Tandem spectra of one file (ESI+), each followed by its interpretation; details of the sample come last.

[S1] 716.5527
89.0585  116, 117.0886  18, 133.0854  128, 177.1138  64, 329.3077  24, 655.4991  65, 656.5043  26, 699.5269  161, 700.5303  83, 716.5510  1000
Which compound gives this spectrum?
Best ion formula, uncertain: C36H78NO12+. This scan alone may not settle the call. Confidence 0.79. RT = 422 s.
Fragment ions: 89.0585: C4H9O2+; 133.0854: C6H13O3+; 329.3077: C23H39N+•; 655.4991: C34H71O11+ loss of C2H7NO; 716.5510: C36H78NO12+ precursor

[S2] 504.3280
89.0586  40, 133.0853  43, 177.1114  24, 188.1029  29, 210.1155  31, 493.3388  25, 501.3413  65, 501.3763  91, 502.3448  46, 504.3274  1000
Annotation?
Fragments with one fitting formula: 133.0853 C6H13O3+, 89.0586 C4H9O2+. RT = 416 s

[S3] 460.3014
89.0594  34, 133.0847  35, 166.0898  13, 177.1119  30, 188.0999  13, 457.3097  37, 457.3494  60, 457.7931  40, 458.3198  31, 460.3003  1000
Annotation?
Fragments with one fitting formula: 89.0594 C4H9O2+. RT = 418 s

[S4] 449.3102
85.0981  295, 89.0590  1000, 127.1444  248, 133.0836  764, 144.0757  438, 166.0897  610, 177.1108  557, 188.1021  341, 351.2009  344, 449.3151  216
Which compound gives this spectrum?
Fragments with one fitting formula: 144.0757 C5H10N3O2+, 89.0590 C4H9O2+. RT = 418 s

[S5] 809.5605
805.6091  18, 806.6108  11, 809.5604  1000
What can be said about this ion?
Best ion formula, uncertain: C40H82NaO14+. This ion alone may not settle the call. RT = 419 s

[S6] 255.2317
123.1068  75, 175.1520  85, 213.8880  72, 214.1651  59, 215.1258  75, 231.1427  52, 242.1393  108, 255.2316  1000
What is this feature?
Best ion formula, uncertain: C16H31O2+. RT = 410 s

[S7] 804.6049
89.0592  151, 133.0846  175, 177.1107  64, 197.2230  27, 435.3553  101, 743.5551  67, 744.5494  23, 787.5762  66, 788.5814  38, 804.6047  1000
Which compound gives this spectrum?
Best ion formula, uncertain: C40H86NO14+. This scan alone may not settle the call. Confidence 0.76. RT = 420 s.
Fragment ions: 89.0592: C4H9O2+; 133.0846: C6H13O3+; 787.5762: C40H83O14+ loss of NH3; 804.6047: C40H86NO14+ precursor

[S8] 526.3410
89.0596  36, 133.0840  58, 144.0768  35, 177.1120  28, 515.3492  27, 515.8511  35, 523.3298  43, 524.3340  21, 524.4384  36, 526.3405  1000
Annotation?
Fragments with one fitting formula: 89.0596 C4H9O2+. RT = 415 s

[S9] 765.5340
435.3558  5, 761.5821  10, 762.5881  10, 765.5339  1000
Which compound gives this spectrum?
Best ion formula, uncertain: C38H78NaO13+. This ion alone may not settle the call. RT = 421 s

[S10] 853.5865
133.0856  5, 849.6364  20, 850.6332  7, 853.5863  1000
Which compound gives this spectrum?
Best ion formula, uncertain: C42H86NaO15+. This ion alone may not settle the call. RT = 420 s

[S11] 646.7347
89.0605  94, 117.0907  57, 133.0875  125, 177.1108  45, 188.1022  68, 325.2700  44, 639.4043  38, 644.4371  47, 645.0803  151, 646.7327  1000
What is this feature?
Fragments with one fitting formula: 117.0907 C6H13O2+. RT = 433 s

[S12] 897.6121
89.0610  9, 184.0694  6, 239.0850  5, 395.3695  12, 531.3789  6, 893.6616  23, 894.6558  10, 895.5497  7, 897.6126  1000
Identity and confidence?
Best ion formula, uncertain: C44H90NaO16+. This ion alone may not settle the call. RT = 419 s

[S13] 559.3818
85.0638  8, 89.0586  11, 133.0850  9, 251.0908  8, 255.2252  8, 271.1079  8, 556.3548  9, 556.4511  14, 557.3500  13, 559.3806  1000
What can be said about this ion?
Best ion formula, uncertain: C28H56NaO9+. This scan alone may not settle the call. RT = 407 s

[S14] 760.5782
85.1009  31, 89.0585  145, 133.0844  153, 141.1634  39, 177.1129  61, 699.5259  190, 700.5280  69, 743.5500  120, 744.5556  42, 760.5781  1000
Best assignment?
Best ion formula, uncertain: C38H82NO13+. This scan alone may not settle the call. Confidence 0.77. RT = 422 s.
Fragment ions: 85.1009: C6H13+; 89.0585: C4H9O2+; 133.0844: C6H13O3+; 141.1634: C10H21+; 743.5500: C38H79O13+ loss of NH3; 760.5781: C38H82NO13+ precursor
Ranked candidates for C38H78O13 [M+NH4]+: CCCCCCCCCCCCCCOCCOCCOCCOCCOCCOCCOCCOCCOCCOCCOCCOCCO, p=0.14; none of these, p=0.86

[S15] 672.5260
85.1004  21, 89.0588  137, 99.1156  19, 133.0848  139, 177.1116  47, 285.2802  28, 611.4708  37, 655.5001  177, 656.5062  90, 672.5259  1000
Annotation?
Ion C34H74NO11+, likely [M+NH4]+ of C34H70O11; structure open. Likely class: Organooxygen compounds. Confidence 0.94. RT = 423 s.
Fragment ions: 85.1004: C6H13+; 89.0588: C4H9O2+; 99.1156: C7H15+; 133.0848: C6H13O3+; 611.4708: C32H67O10+ loss of C2H7NO; 672.5259: C34H74NO11+ precursor
Ranked candidates for C34H70O11 [M+NH4]+: CCCCCCCCCCCCCCOCCOCCOCCOCCOCCOCCOCCOCCOCCOCCO, p=0.49; none of these, p=0.51

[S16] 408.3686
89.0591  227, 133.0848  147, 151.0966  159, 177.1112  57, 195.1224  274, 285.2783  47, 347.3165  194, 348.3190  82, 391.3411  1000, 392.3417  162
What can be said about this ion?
Best ion formula, uncertain: C22H50NO5+. This ion alone may not settle the call. Confidence 0.76. RT = 431 s.
Fragment ions: 151.0966: C6H15O4+; 195.1224: C8H19O5+; 391.3411: C22H47O5+ loss of NH3

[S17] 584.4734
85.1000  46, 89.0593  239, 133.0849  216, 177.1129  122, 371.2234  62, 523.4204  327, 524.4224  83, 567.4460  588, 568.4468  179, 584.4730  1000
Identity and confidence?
Tentatively CCCCCCCCCCCCCCOCCOCCOCCOCCOCCOCCOCCOCCO or a related isomer (C30H62O9, [M+NH4]+). Likely class: Organooxygen compounds. Confidence 0.50. RT = 427 s.
Fragment ions: 85.1000: C6H13+; 89.0593: C4H9O2+; 133.0849: C6H13O3+; 523.4204: C28H59O8+ loss of C2H7NO; 567.4460: C30H63O9+ loss of NH3; 584.4730: C30H66NO9+ precursor
Ranked candidates for C30H62O9 [M+NH4]+: CCCCCCCCCCCCCCOCCOCCOCCOCCOCCOCCOCCOCCO, p=0.50; none of these, p=0.50

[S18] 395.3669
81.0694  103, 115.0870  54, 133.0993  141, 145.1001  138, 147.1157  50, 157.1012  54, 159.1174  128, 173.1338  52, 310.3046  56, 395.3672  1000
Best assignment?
Composition C29H47+; not identified further. This scan alone may not settle the call. RT = 414 s

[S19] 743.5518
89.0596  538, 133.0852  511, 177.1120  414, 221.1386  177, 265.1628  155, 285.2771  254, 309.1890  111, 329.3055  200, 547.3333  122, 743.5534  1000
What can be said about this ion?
Fragments with one fitting formula: 133.0852 C6H13O3+, 89.0596 C4H9O2+. RT = 421 s

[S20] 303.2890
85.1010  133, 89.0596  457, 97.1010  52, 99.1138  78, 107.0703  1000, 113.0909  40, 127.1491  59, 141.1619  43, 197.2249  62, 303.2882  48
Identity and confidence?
Tentatively 2-(2-tetradecoxyethoxy)ethanol, CCCCCCCCCCCCCCOCCOCCO or a related isomer (C18H38O3, [M+H]+). Confidence 0.51. RT = 433 s.
Fragment ions: 85.1010: C6H13+; 97.1010: C7H13+; 107.0703: C4H11O3+ loss of C14H28; 197.2249: C14H29+ loss of C4H10O3; 303.2882: C18H39O3+ precursor
Ranked candidates for C18H38O3 [M+H]+: 2-(2-tetradecoxyethoxy)ethanol, CCCCCCCCCCCCCCOCCOCCO, p=0.51; none of these, p=0.49

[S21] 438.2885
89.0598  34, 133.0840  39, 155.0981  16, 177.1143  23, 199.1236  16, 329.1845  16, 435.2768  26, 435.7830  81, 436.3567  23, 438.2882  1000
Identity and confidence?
Fragments with one fitting formula: 89.0598 C4H9O2+. RT = 419 s

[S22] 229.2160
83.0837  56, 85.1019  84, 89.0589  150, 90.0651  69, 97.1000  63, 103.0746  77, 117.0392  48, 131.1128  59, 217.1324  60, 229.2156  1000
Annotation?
Composition C14H29O2+; not identified further. RT = 408 s

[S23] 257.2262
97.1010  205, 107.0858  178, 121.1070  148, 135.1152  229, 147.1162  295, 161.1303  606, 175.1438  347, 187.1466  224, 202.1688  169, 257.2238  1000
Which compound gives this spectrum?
Best ion formula, uncertain: C19H29+. RT = 407 s

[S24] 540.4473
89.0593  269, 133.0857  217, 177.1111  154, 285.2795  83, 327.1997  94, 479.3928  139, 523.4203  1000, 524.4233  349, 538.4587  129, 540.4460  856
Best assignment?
Best ion formula, uncertain: C28H62NO8+. This scan alone may not settle the call. Confidence 0.73. RT = 427 s.
Fragment ions: 327.1997: C14H31O8+; 479.3928: C26H55O7+ loss of C2H7NO; 523.4203: C28H59O8+ loss of NH3; 540.4460: C28H62NO8+ precursor
Ranked candidates for C28H58O8 [M+NH4]+: CCCCCCCCCCCCCCOCCOCCOCCOCCOCCOCCOCCO, p=0.24; none of these, p=0.76

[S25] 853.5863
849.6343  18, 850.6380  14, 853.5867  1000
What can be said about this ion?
Best ion formula, uncertain: C42H86NaO15+. This ion alone may not settle the call. RT = 419 s

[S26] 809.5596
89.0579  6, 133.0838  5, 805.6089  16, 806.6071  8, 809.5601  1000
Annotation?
Best ion formula, uncertain: C40H82NaO14+. This ion alone may not settle the call. RT = 419 s

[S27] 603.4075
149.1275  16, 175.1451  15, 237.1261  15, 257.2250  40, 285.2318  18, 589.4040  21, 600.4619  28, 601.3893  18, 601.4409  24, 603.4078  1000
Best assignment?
Best ion formula, uncertain: C30H60NaO10+. This ion alone may not settle the call. RT = 407 s

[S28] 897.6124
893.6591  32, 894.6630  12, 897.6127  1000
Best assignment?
Best ion formula, uncertain: C44H90NaO16+. This ion alone may not settle the call. RT = 418 s

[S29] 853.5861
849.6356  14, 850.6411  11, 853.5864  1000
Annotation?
Best ion formula, uncertain: C42H86NaO15+. This ion alone may not settle the call. RT = 418 s

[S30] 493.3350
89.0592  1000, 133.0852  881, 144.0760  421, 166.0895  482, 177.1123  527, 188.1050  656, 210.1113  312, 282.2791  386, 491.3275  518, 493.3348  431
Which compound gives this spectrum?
Best ion formula, uncertain: C25H49O9+. This scan alone may not settle the call. RT = 416 s

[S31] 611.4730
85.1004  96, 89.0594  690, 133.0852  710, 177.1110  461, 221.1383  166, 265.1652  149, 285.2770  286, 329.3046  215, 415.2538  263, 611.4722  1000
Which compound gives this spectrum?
Likely CCCCCCCCCCCCCCOCCOCCOCCOCCOCCOCCOCCOCCOCCO or a close isomer (C32H66O10, [M+H]+). Likely class: Organooxygen compounds. Confidence 0.72. RT = 425 s.
Fragment ions: 85.1004: C6H13+; 89.0594: C4H9O2+; 133.0852: C6H13O3+; 221.1383: C10H21O5+; 285.2770: C18H37O2+; 329.3046: C20H41O3+; 415.2538: C18H39O10+ loss of C14H28; 611.4722: C32H67O10+ precursor
Ranked candidates for C32H66O10 [M+H]+: CCCCCCCCCCCCCCOCCOCCOCCOCCOCCOCCOCCOCCOCCO, p=0.72; none of these, p=0.28

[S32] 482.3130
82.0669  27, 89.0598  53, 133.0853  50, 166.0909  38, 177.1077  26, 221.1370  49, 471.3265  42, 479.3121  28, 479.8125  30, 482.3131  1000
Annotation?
Fragments with one fitting formula: 133.0853 C6H13O3+, 89.0598 C4H9O2+. RT = 418 s

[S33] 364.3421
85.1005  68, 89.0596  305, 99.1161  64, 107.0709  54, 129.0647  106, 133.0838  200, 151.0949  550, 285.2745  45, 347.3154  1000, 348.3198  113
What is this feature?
Best ion formula, uncertain: C20H46NO4+. This ion alone may not settle the call. Confidence 0.84. RT = 432 s.
Fragment ions: 85.1005: C6H13+; 99.1161: C7H15+; 151.0949: C6H15O4+; 347.3154: C20H43O4+ loss of NH3

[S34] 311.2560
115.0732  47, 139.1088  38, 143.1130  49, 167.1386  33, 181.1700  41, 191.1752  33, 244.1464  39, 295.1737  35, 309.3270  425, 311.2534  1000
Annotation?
Best ion formula, uncertain: C17H36NaO3+. This ion alone may not settle the call. RT = 412 s
